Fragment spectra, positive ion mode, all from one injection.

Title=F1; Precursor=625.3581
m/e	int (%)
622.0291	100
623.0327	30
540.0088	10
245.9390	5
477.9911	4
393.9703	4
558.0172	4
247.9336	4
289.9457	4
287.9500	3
Best ion formula, uncertain: C34H49N4O7+. A better scan would help confirm this. Some main peaks are unassigned, so the spectrum may be mixed. RT = 3.6 min

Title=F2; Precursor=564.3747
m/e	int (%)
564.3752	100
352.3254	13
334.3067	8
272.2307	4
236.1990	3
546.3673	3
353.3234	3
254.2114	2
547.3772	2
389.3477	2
Best ion formula, uncertain: C28H54NO10+. A better scan would help confirm this. RT = 3.6 min

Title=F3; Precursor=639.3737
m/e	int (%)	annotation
639.3752	100	precursor
468.2482	75	C26H34N3O5+
593.3305	72	C33H45N4O6+
344.1743	42	C22H22N3O+
469.2538	29
594.3290	27
285.1571	19	C12H21N4O4+
343.1678	14
345.1781	10
180.1020	9	C10H14NO2+
Likely formula C35H50N4O7 ([M+H]+, ion C35H51N4O7+). Class: Tetrapyrroles and derivatives. RT = 3.7 min

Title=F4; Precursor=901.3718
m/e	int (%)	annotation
177.0548	100	C10H9O3+
385.0083	94
595.1961	76
496.3280	72
664.9226	72
337.1860	69
476.8554	69
545.0096	67
582.1697	65
369.9232	63
Best ion formula, uncertain: C48H54N4NaO12+. Another ion of the same compound would help confirm this. RT = 3.8 min

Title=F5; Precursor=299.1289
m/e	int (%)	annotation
133.0657	100	C9H9O+
107.0510	63
281.1173	44	C18H17O3+
299.1298	30	precursor
263.1088	26	C18H15O2+
282.1223	11
159.0827	10
291.2392	10
161.0658	8
161.0315	7
Tentatively Enterolactone, O=C1OCC(Cc2cccc(O)c2)C1Cc1cccc(O)c1 or a related isomer (C18H18O4, [M+H]+). Class: Furanoid lignans. RT = 3.8 min.
Possible structures for C18H18O4 [M+H]+ (probability): Enterolactone, O=C1OCC(Cc2cccc(O)c2)C1Cc1cccc(O)c1 (36%) | 3,4-bis[(4-hydroxyphenyl)methyl]oxolan-2-one, O=C1OCC(Cc2ccc(O)cc2)C1Cc1ccc(O)cc1 (9%) | O=C1OCC(Cc2ccccc2O)C1Cc1cccc(O)c1 (in silico) (3%) | O=C1OCC(Cc2ccc(O)cc2)C1Cc1cccc(O)c1 (in silico) (3%) | not listed (49%)

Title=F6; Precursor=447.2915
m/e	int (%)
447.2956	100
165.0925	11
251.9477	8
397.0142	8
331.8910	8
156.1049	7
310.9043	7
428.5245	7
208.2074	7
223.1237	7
Best ion formula, uncertain: C21H44NaO8+. Another ion of the same compound would help confirm this. RT = 3.9 min

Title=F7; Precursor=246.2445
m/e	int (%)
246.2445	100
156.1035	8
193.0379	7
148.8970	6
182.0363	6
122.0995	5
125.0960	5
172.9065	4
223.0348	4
Best ion formula, uncertain: C14H32NO2+. A better scan would help confirm this. RT = 3.9 min

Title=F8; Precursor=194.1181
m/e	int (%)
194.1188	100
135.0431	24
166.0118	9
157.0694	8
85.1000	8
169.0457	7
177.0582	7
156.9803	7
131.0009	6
Best ion formula, uncertain: C11H16NO2+. RT = 4.1 min

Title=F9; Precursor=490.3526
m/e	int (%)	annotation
490.3538	100	precursor
430.3322	30	C27H44NO3+
431.3343	17
273.2253	14
412.3268	9
472.3412	8	C29H46NO4+
383.2945	7	C26H39O2+
255.2111	6	C19H27+
161.1335	5	C12H17+
473.3481	5
Composition C29H48NO5+; not identified further. A better scan would help confirm this. RT = 4.1 min

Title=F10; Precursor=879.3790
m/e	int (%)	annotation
879.3787	100	precursor
177.0568	45
291.1347	38	C15H19N2O4+
325.1091	26
351.0873	24
265.1596	20	C19H21O+
145.0292	16	C9H5O2+
703.3384	14
352.0950	14
293.0814	10
Likely formula C48H54N4O12 ([M+H]+, ion C48H55N4O12+). A better scan would help confirm this. RT = 4.1 min

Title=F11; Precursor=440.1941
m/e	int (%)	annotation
177.0556	100	C10H9O3+
145.0296	26	C9H5O2+
308.0700	12
178.0611	8
351.0880	7
291.1298	7
325.1110	6
422.1599	5
422.2943	4
177.1996	4
Best ion formula, uncertain: C21H30NO9+. A better scan would help confirm this. RT = 4.1 min

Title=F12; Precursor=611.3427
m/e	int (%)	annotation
293.1880	100
611.3439	85	precursor
150.0916	28	C9H12NO+
168.1039	22
275.1749	21	C16H23N2O2+
294.1901	12
126.0918	7	C7H12NO+
169.1070	7
276.1024	6	C18H14NO2+
593.3231	6
Likely formula C33H46N4O7 ([M+H]+, ion C33H47N4O7+). A better scan would help confirm this. RT = 4.2 min

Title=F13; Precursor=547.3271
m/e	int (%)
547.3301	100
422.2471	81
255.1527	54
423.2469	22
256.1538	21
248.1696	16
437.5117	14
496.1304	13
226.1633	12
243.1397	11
Best ion formula, uncertain: C32H43N4O4+. A better scan would help confirm this. RT = 4.5 min

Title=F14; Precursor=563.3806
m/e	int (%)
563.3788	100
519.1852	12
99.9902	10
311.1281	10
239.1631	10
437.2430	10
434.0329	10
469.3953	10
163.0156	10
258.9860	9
Best ion formula, uncertain: C27H56NaO10+. Another ion of the same compound would help confirm this. RT = 4.5 min

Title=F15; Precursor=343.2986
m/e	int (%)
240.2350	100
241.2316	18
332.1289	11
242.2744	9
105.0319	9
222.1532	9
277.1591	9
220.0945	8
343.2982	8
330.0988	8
Composition C19H39N2O3+; not identified further. A better scan would help confirm this. Some main peaks are unassigned, so the spectrum may be mixed. RT = 4.6 min

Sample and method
Species: Homo sapiens
Mass spectrometer: impact
Clinical group: healthy
Material: feces
Method: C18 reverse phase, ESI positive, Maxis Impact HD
Extract: ethanol-water (9:1)
Time: day 24
Data set: Malawi Legume Study
